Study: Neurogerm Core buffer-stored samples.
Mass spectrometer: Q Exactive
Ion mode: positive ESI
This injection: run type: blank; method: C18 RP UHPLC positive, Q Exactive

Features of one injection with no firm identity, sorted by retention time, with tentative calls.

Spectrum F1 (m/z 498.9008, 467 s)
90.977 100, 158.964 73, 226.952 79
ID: Probably not a sample metabolite as such: salt cluster ion, C7H3O10F6Na6+.

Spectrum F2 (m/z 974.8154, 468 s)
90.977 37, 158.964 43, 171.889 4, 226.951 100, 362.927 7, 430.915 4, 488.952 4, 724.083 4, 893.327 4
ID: Probably not a sample metabolite as such: salt cluster ion, C14H10O24F6Na13+.

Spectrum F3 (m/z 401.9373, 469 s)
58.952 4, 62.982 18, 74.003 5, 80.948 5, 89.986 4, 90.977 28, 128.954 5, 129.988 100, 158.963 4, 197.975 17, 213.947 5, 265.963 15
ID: Reads as inorganic or metal-containing ion.

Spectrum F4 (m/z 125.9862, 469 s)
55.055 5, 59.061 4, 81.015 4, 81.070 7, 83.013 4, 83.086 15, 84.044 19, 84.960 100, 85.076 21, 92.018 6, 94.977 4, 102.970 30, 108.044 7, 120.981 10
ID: Probably not a sample metabolite as such: calcium adduct ion, CaC3H4NO2+.

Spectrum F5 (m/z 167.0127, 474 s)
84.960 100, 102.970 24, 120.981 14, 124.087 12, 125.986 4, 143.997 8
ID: Probably not a sample metabolite as such: calcium adduct ion, CaC5H7N2O2+.

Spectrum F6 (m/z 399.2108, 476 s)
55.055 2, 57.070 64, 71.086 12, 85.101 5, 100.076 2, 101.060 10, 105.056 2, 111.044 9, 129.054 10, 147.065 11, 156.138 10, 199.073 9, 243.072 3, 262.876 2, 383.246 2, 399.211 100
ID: Formula: undetermined. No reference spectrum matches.

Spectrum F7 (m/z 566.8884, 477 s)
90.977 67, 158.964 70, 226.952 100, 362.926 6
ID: Reads as inorganic or metal-containing ion.

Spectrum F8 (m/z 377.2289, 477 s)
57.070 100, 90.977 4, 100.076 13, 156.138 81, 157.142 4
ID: Formula candidates: C17H33N2O7+ 0.17. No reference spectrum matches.

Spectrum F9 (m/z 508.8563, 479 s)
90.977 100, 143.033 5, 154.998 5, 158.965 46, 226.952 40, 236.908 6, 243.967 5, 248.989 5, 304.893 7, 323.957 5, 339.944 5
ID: Reads as inorganic or metal-containing ion.

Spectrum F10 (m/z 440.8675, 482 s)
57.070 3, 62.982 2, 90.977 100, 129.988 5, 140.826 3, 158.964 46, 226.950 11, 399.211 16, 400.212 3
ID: Reads as inorganic or metal-containing ion.

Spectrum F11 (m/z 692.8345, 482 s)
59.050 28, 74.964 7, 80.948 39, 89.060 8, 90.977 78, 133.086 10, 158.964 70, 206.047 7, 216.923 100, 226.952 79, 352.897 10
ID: Reads as inorganic or metal-containing ion.

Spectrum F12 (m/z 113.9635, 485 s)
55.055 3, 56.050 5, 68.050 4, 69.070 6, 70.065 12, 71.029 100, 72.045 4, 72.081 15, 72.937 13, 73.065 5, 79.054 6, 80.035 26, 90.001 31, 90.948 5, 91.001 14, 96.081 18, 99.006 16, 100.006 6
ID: Probably not a sample metabolite as such: iron adduct ion, FeC2H4NO+. A better scan would help confirm this.

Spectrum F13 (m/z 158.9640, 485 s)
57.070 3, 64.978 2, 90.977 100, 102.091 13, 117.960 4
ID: Reads as inorganic or metal-containing ion. A better scan would help confirm this.

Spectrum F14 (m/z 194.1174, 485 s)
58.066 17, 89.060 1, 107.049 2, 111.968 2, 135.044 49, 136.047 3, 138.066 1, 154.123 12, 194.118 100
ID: [M]+ of C11H16NO2; best candidate, uncertain: (4-carboxyphenyl)methyl-trimethylazanium, C[N+](C)(C)Cc1ccc(C(=O)O)cc1.
Chance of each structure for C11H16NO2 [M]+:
(4-carboxyphenyl)methyl-trimethylazanium, C[N+](C)(C)Cc1ccc(C(=O)O)cc1: 56%
(3-carboxyphenyl)methyl-trimethylazanium, C[N+](C)(C)Cc1cccc(C(=O)O)c1: 6%
something else: 38%
Peaks:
58.066 = C3H8N+ loss of C8H8O2
135.044 = C8H7O2+ loss of C3H9N
194.118 = C11H16NO2+ precursor

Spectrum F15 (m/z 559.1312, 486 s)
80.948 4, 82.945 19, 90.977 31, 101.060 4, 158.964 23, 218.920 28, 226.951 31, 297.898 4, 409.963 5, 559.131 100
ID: Formula: undetermined. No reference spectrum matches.
